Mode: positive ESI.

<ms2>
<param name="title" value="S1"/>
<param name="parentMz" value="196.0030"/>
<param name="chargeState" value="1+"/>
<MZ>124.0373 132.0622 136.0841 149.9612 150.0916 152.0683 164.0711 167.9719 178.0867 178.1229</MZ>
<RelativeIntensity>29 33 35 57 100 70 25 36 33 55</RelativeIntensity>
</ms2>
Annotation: Likely iron adduct ion: FeC4H12O5+. A better scan would help confirm this. Observed at 13.7 min.

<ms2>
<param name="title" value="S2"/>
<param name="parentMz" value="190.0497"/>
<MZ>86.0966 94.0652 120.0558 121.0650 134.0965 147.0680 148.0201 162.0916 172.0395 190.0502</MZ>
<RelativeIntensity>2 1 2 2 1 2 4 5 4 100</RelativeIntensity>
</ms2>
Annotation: Likely formula C10H7NO3 ([M+H]+, ion C10H8NO3+). Observed at 13.7 min.

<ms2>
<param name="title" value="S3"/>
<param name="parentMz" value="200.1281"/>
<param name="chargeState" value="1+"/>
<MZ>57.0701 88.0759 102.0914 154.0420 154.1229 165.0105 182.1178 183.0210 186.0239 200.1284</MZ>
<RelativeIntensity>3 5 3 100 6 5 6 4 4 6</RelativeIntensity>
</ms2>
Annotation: Tentative composition C10H18NO3+. Observed at 13.7 min.

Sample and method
Acquired on: Q Exactive HF
Study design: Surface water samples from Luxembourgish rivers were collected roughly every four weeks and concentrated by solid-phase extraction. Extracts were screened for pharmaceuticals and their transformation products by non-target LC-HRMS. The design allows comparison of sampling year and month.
Method: LC-HRMS Q Exactive HF, positive mode
Setting: river, Luxembourg monitoring
Material: river surface water
Extract: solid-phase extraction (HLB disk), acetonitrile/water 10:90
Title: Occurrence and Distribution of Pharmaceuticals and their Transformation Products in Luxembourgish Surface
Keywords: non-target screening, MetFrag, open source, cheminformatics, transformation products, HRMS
